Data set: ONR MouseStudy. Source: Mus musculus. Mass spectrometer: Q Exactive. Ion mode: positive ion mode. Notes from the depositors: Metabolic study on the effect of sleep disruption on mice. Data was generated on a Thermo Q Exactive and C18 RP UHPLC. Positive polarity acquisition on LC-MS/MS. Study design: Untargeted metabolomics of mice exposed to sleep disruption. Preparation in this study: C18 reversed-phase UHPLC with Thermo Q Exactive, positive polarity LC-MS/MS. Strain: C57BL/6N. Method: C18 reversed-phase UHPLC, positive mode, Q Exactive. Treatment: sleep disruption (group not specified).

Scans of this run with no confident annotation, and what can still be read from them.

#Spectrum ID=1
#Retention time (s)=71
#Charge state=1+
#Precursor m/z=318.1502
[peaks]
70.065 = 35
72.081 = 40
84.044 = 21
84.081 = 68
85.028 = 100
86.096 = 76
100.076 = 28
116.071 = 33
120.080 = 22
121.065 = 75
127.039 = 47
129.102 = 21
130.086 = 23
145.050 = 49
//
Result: Small ions: 120.080 C8H10N+, 116.071 C5H10NO2+, 86.096 C5H12N+, 85.028 C4H5O2+, 84.081 C5H10N+, 84.044 C4H6NO+, 72.081 C4H10N+, 70.065 C4H8N+. Commonly read as 120.080 (phenylalanine immonium), 84.081 (lysine or pipecolate immonium), 84.044 (glutamate or glutamine fragment), though other structures fit. No confident formula. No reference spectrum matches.

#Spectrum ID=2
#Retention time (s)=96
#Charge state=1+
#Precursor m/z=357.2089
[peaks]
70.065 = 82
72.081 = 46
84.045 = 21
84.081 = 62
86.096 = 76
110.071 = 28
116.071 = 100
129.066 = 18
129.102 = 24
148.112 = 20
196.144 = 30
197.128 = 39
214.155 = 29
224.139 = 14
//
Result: Small ions: 148.112 C10H14N+, 129.066 C5H9N2O2+, 116.071 C5H10NO2+, 86.096 C5H12N+, 84.081 C5H10N+, 84.045 C4H6NO+, 72.081 C4H10N+, 70.065 C4H8N+. Commonly read as 86.096 (leucine or isoleucine immonium), 84.081 (lysine or pipecolate immonium), 84.045 (glutamate or glutamine fragment), though other structures fit. No confident formula. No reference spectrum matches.

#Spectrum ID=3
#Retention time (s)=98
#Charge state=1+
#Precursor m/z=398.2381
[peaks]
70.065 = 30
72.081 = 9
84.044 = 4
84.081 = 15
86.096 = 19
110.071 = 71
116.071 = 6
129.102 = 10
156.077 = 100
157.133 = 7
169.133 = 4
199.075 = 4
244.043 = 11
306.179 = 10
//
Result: Best ion formula, uncertain: C18H32N5O5+.
Peaks: 70.065 C4H8N+ | 72.081 C4H10N+ | 84.081 C5H10N+ | 86.096 C5H12N+ | 110.071 C5H8N3+ | 116.071 C5H10NO2+ | 129.102 C6H13N2O+ | 156.077 C6H10N3O2+ | 157.133 C8H17N2O+ | 169.133 C9H17N2O+ | 306.179 C11H24N5O5+ loss of C7H8

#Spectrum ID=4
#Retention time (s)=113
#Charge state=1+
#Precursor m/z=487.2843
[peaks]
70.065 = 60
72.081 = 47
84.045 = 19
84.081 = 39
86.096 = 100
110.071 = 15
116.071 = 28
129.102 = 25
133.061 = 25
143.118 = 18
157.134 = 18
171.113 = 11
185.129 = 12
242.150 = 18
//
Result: Likely formula C21H38N6O7 ([M+H]+, ion C21H39N6O7+). A better scan would help confirm this.
Peaks: 70.065 C4H8N+ | 72.081 C4H10N+ | 84.045 C4H6NO+ | 84.081 C5H10N+ | 86.096 C5H12N+ | 110.071 C5H8N3+ | 116.071 C5H10NO2+ | 129.102 C6H13N2O+ | 133.061 C4H9N2O3+ | 143.118 C7H15N2O+ | 157.134 C8H17N2O+ | 171.113 C8H15N2O2+ | 185.129 C9H17N2O2+ | 242.150 C11H20N3O3+

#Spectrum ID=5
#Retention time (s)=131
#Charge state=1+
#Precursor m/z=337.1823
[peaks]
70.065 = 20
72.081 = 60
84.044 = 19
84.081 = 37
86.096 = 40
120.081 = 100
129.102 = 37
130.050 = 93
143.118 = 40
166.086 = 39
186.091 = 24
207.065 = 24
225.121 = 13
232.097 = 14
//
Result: Small ions: 130.050 C5H8NO3+, 120.081 C8H10N+, 86.096 C5H12N+, 84.081 C5H10N+, 84.044 C4H6NO+, 72.081 C4H10N+, 70.065 C4H8N+. Commonly read as 120.081 (phenylalanine immonium), 86.096 (leucine or isoleucine immonium), 84.081 (lysine or pipecolate immonium), though other structures fit. No confident formula. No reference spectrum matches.

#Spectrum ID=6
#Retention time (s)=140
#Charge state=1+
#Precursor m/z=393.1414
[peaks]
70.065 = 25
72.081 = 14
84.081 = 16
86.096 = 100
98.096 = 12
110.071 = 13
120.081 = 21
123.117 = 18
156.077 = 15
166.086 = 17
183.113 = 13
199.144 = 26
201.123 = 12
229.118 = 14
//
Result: Small ions: 123.117 C9H15+, 120.081 C8H10N+, 98.096 C6H12N+, 86.096 C5H12N+, 84.081 C5H10N+, 72.081 C4H10N+, 70.065 C4H8N+. Commonly read as 120.081 (phenylalanine immonium), 86.096 (leucine or isoleucine immonium), 84.081 (lysine or pipecolate immonium), though other structures fit. Candidate ion formulas, none certain: C20H20F3N2O3+ (score 0.39, explains 96%). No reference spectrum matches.

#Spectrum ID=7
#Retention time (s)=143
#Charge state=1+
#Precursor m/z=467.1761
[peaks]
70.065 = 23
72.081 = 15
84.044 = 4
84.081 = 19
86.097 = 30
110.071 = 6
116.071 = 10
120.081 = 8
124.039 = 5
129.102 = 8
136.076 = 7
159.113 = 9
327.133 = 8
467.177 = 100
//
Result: Small ions: 120.081 C8H10N+, 116.071 C5H10NO2+, 86.097 C5H12N+, 84.081 C5H10N+, 84.044 C4H6NO+, 72.081 C4H10N+, 70.065 C4H8N+. Commonly read as 120.081 (phenylalanine immonium), 86.097 (leucine or isoleucine immonium), 84.081 (lysine or pipecolate immonium), though other structures fit. Candidate ion formulas, none certain: C20H27N4O9+ (score 0.10, explains 96%). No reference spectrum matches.

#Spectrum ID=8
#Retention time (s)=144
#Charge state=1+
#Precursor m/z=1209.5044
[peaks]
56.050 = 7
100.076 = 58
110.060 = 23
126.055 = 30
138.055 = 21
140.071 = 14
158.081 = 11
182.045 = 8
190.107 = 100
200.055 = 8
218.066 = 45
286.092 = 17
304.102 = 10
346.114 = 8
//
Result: Small ions: 56.050 C3H6N+. No confident formula. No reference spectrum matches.

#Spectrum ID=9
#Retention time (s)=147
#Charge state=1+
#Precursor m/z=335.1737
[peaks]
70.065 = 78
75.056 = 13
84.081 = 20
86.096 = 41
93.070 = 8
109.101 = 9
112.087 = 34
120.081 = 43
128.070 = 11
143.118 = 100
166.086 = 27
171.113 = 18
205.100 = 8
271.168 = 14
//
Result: Small ions: 120.081 C8H10N+, 109.101 C8H13+, 93.070 C7H9+, 86.096 C5H12N+, 84.081 C5H10N+, 75.056 C2H7N2O+, 70.065 C4H8N+. Commonly read as 120.081 (phenylalanine immonium), 86.096 (leucine or isoleucine immonium), 84.081 (lysine or pipecolate immonium), though other structures fit. Candidate ion formulas, none certain: C21H23N2O2+ (score 0.08, explains 93%). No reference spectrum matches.

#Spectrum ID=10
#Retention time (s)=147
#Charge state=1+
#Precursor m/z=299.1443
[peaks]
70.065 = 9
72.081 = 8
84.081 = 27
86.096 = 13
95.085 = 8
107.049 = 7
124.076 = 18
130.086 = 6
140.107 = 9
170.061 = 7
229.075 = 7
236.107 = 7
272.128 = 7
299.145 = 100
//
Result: Small ions: 95.085 C7H11+, 86.096 C5H12N+, 84.081 C5H10N+, 72.081 C4H10N+, 70.065 C4H8N+. Commonly read as 86.096 (leucine or isoleucine immonium), 84.081 (lysine or pipecolate immonium), 70.065 (proline immonium), though other structures fit. No confident formula. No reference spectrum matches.

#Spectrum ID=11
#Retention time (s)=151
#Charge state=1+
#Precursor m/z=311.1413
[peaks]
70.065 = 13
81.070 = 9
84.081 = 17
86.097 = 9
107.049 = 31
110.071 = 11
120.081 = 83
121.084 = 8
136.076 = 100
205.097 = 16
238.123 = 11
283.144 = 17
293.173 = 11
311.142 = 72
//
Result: Small ions: 120.081 C8H10N+, 86.097 C5H12N+, 84.081 C5H10N+, 81.070 C6H9+, 70.065 C4H8N+. Commonly read as 120.081 (phenylalanine immonium), 84.081 (lysine or pipecolate immonium), though other structures fit. No confident formula. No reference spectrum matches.

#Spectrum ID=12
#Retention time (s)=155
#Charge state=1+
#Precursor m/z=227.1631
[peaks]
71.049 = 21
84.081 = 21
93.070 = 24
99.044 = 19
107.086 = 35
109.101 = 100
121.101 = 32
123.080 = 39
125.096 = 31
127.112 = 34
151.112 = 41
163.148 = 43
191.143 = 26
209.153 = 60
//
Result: Neutral losses: H2O to 209.153, 2 H2O to 191.143, CH2O2 + H2O to 163.148. Small ions: 163.148 C12H19+, 109.101 C8H13+, 107.086 C8H11+, 93.070 C7H9+, 71.049 C4H7O+. No confident formula. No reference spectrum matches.

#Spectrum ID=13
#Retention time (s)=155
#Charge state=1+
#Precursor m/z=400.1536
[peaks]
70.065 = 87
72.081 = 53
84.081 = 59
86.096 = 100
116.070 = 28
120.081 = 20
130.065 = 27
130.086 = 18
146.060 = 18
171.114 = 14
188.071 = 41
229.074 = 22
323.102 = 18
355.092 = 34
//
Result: Small ions: 130.065 C9H8N+, 120.081 C8H10N+, 116.070 C5H10NO2+, 86.096 C5H12N+, 84.081 C5H10N+, 72.081 C4H10N+, 70.065 C4H8N+. Commonly read as 130.065 (indole methylene), 120.081 (phenylalanine immonium), 86.096 (leucine or isoleucine immonium), though other structures fit. Candidate ion formulas, none certain: C17H26N3O6S+ (score 0.16, explains 87%). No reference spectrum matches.

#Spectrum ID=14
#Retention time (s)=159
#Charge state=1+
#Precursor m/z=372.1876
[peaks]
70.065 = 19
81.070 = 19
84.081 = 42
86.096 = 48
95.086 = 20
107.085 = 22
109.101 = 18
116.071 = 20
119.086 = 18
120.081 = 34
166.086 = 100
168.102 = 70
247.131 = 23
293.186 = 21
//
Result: Best ion formula, uncertain: C18H27N3NaO4+. Another ion of the same compound would help confirm this.
Peaks: 70.065 C4H8N+ | 81.070 C6H9+ | 84.081 C5H10N+ | 86.096 C5H12N+ | 95.086 C7H11+ | 107.085 C8H11+ | 109.101 C8H13+ | 116.071 C5H10NO2+ | 119.086 C9H11+ | 120.081 C8H10N+ | 166.086 C9H12NO2+ | 168.102 C9H14NO2+ | 247.131 C13H20NaO3+ loss of C5H7N3O | 293.186 C16H25N2O3+ loss of C2H2NNaO

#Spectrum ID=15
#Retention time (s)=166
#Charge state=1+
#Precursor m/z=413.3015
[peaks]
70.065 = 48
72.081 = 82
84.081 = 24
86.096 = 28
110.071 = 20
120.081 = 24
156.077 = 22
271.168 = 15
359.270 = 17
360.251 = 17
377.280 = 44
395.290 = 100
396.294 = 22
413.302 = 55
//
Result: Likely formula C22H40N2O5 ([M+H]+, ion C22H41N2O5+).
Peaks: 70.065 C4H8N+ | 72.081 C4H10N+ | 84.081 C5H10N+ | 86.096 C5H12N+ | 120.081 C8H10N+ | 359.270 C22H35N2O2+ loss of 3 H2O | 360.251 C22H34NO3+ loss of 2 H2O + NH3 | 377.280 C22H37N2O3+ loss of 2 H2O | 395.290 C22H39N2O4+ loss of H2O | 413.302 C22H41N2O5+ (precursor)

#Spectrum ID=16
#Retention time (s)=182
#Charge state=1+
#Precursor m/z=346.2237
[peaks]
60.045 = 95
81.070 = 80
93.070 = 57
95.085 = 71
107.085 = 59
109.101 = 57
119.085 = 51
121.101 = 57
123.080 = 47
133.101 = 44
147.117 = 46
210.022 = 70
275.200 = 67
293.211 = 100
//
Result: Small ions: 147.117 C11H15+, 119.085 C9H11+, 109.101 C8H13+, 107.085 C8H11+, 95.085 C7H11+, 93.070 C7H9+, 81.070 C6H9+, 60.045 C2H6NO+. No confident formula. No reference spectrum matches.

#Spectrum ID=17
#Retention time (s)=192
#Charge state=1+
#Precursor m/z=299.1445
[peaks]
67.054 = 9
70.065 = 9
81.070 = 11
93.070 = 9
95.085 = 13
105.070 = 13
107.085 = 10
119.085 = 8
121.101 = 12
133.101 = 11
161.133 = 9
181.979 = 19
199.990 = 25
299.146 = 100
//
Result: Small ions: 161.133 C12H17+, 119.085 C9H11+, 107.085 C8H11+, 105.070 C8H9+, 95.085 C7H11+, 93.070 C7H9+, 81.070 C6H9+, 70.065 C4H8N+, 67.054 C5H7+. Commonly read as 70.065 (proline immonium), though other structures fit. No confident formula. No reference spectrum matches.

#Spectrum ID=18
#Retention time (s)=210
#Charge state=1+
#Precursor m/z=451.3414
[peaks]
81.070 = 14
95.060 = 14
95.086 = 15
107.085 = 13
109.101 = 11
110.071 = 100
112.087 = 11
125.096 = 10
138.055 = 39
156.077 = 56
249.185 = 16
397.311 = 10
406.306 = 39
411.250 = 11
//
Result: The ion is C27H47O5+. Another ion of the same compound would help confirm this.

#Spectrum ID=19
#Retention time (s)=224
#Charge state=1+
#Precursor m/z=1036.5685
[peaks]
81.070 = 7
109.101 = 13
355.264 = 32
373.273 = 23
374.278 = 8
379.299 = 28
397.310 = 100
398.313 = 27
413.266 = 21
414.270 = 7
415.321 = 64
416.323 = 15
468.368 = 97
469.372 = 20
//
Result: Small ions: 109.101 C8H13+, 81.070 C6H9+. No confident formula. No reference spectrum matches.

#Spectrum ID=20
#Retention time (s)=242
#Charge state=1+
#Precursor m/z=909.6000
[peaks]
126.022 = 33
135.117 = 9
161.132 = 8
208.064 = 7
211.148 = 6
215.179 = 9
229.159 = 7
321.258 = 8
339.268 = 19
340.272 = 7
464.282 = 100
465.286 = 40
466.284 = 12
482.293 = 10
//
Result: Small ions: 161.132 C12H17+, 135.117 C10H15+. No confident formula. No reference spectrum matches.

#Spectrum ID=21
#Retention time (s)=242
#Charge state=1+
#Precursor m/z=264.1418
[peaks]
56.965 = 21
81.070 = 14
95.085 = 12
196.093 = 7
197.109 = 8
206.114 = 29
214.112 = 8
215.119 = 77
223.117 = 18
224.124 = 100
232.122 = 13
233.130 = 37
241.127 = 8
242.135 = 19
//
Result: Small ions: 95.085 C7H11+, 81.070 C6H9+. No confident formula. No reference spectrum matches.

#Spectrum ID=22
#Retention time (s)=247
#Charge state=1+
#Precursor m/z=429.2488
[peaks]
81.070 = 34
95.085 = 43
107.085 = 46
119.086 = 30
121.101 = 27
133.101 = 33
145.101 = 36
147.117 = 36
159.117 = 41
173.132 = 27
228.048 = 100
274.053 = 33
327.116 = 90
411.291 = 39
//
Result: Small ions: 173.132 C13H17+, 159.117 C12H15+, 147.117 C11H15+, 145.101 C11H13+, 119.086 C9H11+, 107.085 C8H11+, 95.085 C7H11+, 81.070 C6H9+. No confident formula. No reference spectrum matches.

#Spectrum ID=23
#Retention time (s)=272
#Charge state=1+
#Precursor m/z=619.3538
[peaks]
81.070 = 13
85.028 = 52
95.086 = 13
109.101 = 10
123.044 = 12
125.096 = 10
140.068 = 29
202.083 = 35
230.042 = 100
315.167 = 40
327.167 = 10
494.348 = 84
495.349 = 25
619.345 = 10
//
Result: Small ions: 109.101 C8H13+, 95.086 C7H11+, 85.028 C4H5O2+, 81.070 C6H9+. No confident formula. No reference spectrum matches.

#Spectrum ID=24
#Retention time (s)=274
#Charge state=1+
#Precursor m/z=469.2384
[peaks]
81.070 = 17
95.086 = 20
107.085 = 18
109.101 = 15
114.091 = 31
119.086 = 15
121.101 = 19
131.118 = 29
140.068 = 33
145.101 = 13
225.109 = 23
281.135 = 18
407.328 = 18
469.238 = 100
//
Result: Best ion formula, uncertain: C22H38NaO9+. Another ion of the same compound would help confirm this.
Peaks: 81.070 C6H9+ | 95.086 C7H11+ | 107.085 C8H11+ | 109.101 C8H13+ | 119.086 C9H11+ | 145.101 C11H13+ | 225.109 C10H18NaO4+ | 281.135 C13H22NaO5+ loss of C9H16O4 | 469.238 C22H38NaO9+ (precursor)

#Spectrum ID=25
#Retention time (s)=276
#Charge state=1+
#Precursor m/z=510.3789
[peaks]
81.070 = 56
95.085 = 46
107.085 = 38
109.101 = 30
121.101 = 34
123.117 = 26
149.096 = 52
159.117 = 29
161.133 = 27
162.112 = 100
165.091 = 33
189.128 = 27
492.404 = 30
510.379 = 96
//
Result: Best ion formula, uncertain: C29H52NO6+.
Peaks: 81.070 C6H9+ | 95.085 C7H11+ | 107.085 C8H11+ | 109.101 C8H13+ | 123.117 C9H15+ | 149.096 C10H13O+ | 159.117 C12H15+ | 161.133 C12H17+ | 162.112 C7H16NO3+ | 165.091 C10H13O2+ | 189.128 C13H17O+ | 510.379 C29H52NO6+ (precursor)

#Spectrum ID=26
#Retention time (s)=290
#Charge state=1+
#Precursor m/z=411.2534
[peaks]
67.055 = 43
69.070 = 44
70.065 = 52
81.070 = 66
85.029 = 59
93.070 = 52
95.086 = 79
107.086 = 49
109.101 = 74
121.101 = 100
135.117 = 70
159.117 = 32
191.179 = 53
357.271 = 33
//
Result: Small ions: 159.117 C12H15+, 135.117 C10H15+, 109.101 C8H13+, 107.086 C8H11+, 95.086 C7H11+, 93.070 C7H9+, 85.029 C4H5O2+, 81.070 C6H9+, 70.065 C4H8N+, 69.070 C5H9+, 67.055 C5H7+. Commonly read as 70.065 (proline immonium), though other structures fit. No confident formula. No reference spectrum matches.

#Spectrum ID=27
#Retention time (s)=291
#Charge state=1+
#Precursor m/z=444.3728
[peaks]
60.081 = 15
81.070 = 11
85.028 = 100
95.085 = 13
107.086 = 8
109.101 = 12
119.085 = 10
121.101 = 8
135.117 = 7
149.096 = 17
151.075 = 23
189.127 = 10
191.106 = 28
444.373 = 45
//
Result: Small ions: 135.117 C10H15+, 119.085 C9H11+, 109.101 C8H13+, 107.086 C8H11+, 95.085 C7H11+, 85.028 C4H5O2+, 81.070 C6H9+, 60.081 C3H10N+. Commonly read as 85.028 (the acylcarnitine marker), though other structures fit. No confident formula. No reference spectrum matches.

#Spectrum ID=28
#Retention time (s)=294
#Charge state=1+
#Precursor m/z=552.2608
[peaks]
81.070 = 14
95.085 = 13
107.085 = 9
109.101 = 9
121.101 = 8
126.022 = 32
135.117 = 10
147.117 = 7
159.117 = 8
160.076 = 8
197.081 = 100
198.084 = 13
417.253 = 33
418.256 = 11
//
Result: Small ions: 159.117 C12H15+, 147.117 C11H15+, 135.117 C10H15+, 109.101 C8H13+, 107.085 C8H11+, 95.085 C7H11+, 81.070 C6H9+. No confident formula. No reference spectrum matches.

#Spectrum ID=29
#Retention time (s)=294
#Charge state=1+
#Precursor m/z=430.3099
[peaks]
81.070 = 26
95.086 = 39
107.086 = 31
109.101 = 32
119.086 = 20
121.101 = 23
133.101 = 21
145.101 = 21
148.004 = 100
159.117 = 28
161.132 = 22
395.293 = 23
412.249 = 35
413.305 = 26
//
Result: Small ions: 161.132 C12H17+, 159.117 C12H15+, 145.101 C11H13+, 119.086 C9H11+, 109.101 C8H13+, 107.086 C8H11+, 95.086 C7H11+, 81.070 C6H9+. No confident formula. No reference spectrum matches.
